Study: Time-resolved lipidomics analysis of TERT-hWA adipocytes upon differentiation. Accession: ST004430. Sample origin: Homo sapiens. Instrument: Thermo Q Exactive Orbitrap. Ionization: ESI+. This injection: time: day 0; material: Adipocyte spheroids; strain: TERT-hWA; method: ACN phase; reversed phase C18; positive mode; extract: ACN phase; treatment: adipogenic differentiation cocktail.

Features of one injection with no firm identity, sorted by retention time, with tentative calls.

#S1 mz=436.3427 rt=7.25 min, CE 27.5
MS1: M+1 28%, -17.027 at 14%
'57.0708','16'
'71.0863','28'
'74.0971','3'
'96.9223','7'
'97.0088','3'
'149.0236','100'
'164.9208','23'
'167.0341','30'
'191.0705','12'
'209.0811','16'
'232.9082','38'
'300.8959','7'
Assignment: Tentatively Diisononyl phthalate, CC(C)CCCCCCOC(=O)c1ccccc1C(=O)OCCCCCCC(C)C or a related isomer (C26H42O4, [M+NH4]+).
Chance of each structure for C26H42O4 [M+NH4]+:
Diisononyl phthalate, CC(C)CCCCCCOC(=O)c1ccccc1C(=O)OCCCCCCC(C)C, p=0.27
3-O-pentadecyl 1-O-propyl benzene-1,3-dicarboxylate, CCCCCCCCCCCCCCCOC(=O)c1cccc(C(=O)OCCC)c1, p=0.03
Dinonyl phthalate, CCCCCCCCCOC(=O)c1ccccc1C(=O)OCCCCCCCCC, p=0.03
Octyl decyl phthalate, CCCCCCCCCCOC(=O)c1ccccc1C(=O)OCCCCCCCC, p=0.03
something else, p=0.64

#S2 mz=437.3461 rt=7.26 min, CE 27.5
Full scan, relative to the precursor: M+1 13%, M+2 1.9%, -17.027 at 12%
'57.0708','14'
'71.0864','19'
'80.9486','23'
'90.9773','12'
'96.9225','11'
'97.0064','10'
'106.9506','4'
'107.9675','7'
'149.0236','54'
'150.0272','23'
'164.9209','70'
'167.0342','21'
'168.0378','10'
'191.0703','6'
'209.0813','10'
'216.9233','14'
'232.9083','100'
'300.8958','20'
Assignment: Composition C26H46NO4+; not identified further. What was isolated is the M+1 isotope of that ion.

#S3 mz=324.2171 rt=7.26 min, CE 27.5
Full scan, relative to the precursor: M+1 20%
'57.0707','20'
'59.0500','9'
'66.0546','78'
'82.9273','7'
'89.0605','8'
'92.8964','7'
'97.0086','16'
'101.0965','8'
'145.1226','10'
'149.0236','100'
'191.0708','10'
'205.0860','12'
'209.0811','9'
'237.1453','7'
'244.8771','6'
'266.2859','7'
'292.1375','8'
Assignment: Best ion formula, uncertain: C18H30NO4+. Class: Benzene and substituted derivatives.
Chance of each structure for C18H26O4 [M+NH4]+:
4-O-heptyl 1-O-propyl benzene-1,4-dicarboxylate, CCCCCCCOC(=O)c1ccc(C(=O)OCCC)cc1, p=0.07
CCCOC(=O)c1ccccc1C(=O)OC(C(C)C)C(C)C, p=0.04
something else, p=0.89

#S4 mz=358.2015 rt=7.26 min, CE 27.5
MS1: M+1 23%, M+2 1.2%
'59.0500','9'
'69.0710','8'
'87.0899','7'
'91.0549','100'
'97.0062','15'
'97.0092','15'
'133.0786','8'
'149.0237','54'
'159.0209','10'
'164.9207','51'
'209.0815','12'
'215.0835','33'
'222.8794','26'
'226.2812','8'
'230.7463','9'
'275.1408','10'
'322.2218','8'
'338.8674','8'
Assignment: Best ion formula, uncertain: C21H28NO4+. This spectrum alone may not be enough to confirm it.

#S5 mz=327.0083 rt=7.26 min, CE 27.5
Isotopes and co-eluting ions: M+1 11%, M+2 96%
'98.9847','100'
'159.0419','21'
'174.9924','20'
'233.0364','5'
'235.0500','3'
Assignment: Best ion formula, uncertain: C9H19Cl3O4P+.

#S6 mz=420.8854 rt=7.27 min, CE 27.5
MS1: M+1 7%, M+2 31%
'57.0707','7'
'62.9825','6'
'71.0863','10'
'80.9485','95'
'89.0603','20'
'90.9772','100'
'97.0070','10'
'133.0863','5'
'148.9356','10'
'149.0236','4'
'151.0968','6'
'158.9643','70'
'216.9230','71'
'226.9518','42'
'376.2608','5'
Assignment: Likely inorganic or metal-containing ion.

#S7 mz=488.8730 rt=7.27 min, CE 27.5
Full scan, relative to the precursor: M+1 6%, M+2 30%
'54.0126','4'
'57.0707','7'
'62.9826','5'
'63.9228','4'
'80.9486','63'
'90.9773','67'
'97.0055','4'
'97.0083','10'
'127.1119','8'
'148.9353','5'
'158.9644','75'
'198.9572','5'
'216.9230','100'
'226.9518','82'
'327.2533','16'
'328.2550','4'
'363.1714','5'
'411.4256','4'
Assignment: Likely inorganic or metal-containing ion.

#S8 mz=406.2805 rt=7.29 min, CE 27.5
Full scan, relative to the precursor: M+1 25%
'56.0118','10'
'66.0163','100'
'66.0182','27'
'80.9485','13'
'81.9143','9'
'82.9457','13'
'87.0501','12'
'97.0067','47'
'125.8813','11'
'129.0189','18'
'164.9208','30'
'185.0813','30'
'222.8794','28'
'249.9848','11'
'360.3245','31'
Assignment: Best ion formula, uncertain: C20H40NO7+. This spectrum alone may not be enough to confirm it. Much of the strong signal is not assigned to this ion.

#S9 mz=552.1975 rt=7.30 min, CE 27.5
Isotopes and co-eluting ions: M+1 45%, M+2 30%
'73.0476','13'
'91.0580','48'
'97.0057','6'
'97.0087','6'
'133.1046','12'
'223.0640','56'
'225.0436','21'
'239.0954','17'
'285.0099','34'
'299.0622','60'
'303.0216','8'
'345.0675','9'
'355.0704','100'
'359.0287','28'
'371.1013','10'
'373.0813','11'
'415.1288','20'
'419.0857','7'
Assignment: Likely siloxane background ion.

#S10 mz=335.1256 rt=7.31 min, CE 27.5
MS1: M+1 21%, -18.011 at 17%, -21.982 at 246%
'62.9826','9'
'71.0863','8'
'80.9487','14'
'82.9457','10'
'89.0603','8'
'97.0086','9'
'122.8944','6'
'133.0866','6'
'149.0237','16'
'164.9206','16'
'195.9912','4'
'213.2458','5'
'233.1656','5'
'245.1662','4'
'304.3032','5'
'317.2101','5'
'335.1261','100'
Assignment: Composition C19H20NaO4+; not identified further. This ion alone may not settle the call.

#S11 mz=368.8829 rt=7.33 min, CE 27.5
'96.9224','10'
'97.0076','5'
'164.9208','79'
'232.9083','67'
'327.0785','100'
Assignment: Likely inorganic or metal-containing ion. The spectrum may be mixed.

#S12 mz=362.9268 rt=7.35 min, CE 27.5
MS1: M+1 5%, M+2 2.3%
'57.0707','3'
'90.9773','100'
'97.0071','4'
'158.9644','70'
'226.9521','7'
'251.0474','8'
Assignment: Likely salt cluster ion: C5H5O10Na6+.

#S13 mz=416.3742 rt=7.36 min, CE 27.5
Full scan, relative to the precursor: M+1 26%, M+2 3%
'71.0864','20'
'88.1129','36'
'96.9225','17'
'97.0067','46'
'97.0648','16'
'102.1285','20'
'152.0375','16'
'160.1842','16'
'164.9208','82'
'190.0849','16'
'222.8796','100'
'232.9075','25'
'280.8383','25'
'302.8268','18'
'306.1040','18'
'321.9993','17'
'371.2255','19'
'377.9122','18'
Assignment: Best ion formula, uncertain: C24H50NO4+. A better scan would help confirm this. Much of the strong signal is not assigned to this ion.

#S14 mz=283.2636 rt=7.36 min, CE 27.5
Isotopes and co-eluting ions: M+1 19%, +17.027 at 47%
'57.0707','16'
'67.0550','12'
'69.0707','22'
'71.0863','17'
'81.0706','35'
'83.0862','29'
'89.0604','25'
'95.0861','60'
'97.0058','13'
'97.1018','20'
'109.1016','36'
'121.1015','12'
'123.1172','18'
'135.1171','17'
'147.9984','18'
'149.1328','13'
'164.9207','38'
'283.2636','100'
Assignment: Likely formula C18H34O2 ([M+H]+, ion C18H35O2+).

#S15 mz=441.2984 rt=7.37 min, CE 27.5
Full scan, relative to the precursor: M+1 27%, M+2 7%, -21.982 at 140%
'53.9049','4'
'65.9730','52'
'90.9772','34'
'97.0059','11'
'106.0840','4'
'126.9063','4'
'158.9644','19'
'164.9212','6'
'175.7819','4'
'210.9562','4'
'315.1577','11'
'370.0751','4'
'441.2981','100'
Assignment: Composition C26H42NaO4+; not identified further. A better scan would help confirm this.

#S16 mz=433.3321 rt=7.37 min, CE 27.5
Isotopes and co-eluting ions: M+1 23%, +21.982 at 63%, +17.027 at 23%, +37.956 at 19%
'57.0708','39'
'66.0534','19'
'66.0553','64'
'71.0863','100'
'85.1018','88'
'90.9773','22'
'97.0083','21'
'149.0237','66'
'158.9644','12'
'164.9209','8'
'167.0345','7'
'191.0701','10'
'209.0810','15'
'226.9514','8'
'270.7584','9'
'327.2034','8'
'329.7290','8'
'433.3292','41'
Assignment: Tentatively 1-O-decyl 2-O-(7-methyloctyl) benzene-1,2-dicarboxylate, CCCCCCCCCCOC(=O)c1ccccc1C(=O)OCCCCCCC(C)C or a related isomer (C27H44O4, [M+H]+). Class: Benzene and substituted derivatives.

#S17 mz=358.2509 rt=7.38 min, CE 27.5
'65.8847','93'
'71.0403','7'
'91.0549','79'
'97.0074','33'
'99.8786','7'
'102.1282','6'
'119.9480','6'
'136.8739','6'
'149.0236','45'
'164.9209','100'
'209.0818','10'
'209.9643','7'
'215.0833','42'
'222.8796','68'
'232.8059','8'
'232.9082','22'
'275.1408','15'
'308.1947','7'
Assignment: Low-mass fragments fit 102.1282 C6H16N+, 91.0549 C7H7+. Often a marker: 91.0549 (benzyl or tropylium); isomers are possible. The spectrum may be mixed.

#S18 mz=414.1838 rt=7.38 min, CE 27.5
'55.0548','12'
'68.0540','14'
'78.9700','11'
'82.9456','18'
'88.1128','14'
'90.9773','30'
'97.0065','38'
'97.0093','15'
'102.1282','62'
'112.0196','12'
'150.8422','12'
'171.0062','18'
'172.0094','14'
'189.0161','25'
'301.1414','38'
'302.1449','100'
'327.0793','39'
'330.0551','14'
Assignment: Low-mass fragments fit 102.1282 C6H16N+, 55.0548 C4H7+. The spectrum may be mixed.

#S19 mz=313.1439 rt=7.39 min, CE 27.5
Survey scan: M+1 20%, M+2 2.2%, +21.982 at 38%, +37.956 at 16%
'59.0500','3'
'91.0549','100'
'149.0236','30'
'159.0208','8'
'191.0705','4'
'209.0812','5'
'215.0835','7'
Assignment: [M+H]+ of C19H20O4; probably Benzyl butyl phthalate, CCCCOC(=O)c1ccccc1C(=O)OCc1ccccc1 or a near isomer.
Chance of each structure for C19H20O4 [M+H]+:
Benzyl butyl phthalate, CCCCOC(=O)c1ccccc1C(=O)OCc1ccccc1, p=0.83
something else, p=0.17

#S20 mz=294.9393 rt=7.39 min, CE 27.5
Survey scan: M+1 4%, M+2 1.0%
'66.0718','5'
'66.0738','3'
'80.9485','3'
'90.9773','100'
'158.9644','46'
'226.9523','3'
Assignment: Likely inorganic or metal-containing ion.

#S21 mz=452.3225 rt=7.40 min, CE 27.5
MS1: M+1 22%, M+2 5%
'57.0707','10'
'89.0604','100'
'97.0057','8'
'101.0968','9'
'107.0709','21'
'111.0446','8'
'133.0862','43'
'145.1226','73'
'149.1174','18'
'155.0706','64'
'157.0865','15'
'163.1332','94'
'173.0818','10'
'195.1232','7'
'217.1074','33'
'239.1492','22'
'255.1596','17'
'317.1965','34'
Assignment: [M+NH4]+ of C22H42O8, probably Bis[2-(2-butoxyethoxy)ethyl] hexandioate, CCCCOCCOCCOC(=O)CCCCC(=O)OCCOCCOCCCC.
Chance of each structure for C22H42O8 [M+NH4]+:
Bis[2-(2-butoxyethoxy)ethyl] hexandioate, CCCCOCCOCCOC(=O)CCCCC(=O)OCCOCCOCCCC, p=0.72
something else, p=0.28

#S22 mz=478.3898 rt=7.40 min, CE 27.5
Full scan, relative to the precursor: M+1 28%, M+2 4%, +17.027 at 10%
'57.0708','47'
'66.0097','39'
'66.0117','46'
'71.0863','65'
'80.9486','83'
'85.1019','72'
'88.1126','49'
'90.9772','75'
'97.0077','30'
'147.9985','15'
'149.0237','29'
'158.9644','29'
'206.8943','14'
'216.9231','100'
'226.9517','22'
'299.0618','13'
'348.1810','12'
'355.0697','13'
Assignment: Best ion formula, uncertain: C29H52NO4+. Much of the strong signal is not assigned to this ion.

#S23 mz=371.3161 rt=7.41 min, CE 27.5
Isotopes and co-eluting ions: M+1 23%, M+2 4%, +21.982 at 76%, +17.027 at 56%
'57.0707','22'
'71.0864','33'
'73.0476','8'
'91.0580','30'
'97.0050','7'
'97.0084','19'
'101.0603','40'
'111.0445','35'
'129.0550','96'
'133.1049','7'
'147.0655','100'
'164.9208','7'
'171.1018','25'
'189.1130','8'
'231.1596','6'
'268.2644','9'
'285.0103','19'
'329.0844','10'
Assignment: [M+H]+ of C22H42O4, probably Di(2-ethylhexyl) adipate, CCCCC(CC)COC(=O)CCCCC(=O)OCC(CC)CCCC.
Chance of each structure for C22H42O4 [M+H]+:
Di(2-ethylhexyl) adipate, CCCCC(CC)COC(=O)CCCCC(=O)OCC(CC)CCCC, p=0.85
something else, p=0.15

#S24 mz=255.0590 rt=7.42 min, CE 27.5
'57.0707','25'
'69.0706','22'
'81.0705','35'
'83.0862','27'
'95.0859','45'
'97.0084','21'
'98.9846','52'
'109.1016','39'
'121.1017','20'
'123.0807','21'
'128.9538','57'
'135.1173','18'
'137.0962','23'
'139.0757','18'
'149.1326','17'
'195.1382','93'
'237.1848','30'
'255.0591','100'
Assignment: Unassigned. The spectrum may be mixed.

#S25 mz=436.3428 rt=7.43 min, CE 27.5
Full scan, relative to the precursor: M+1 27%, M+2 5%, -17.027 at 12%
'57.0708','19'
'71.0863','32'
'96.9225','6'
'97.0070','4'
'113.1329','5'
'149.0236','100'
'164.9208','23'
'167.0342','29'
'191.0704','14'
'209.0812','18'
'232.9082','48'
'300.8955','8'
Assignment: Tentatively Diisononyl phthalate, CC(C)CCCCCCOC(=O)c1ccccc1C(=O)OCCCCCCC(C)C or a related isomer (C26H42O4, [M+NH4]+).
Chance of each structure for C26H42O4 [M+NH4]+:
Diisononyl phthalate, CC(C)CCCCCCOC(=O)c1ccccc1C(=O)OCCCCCCC(C)C, p=0.27
3-O-pentadecyl 1-O-propyl benzene-1,3-dicarboxylate, CCCCCCCCCCCCCCCOC(=O)c1cccc(C(=O)OCCC)c1, p=0.03
Dinonyl phthalate, CCCCCCCCCOC(=O)c1ccccc1C(=O)OCCCCCCCCC, p=0.03
Octyl decyl phthalate, CCCCCCCCCCOC(=O)c1ccccc1C(=O)OCCCCCCCC, p=0.03
something else, p=0.64
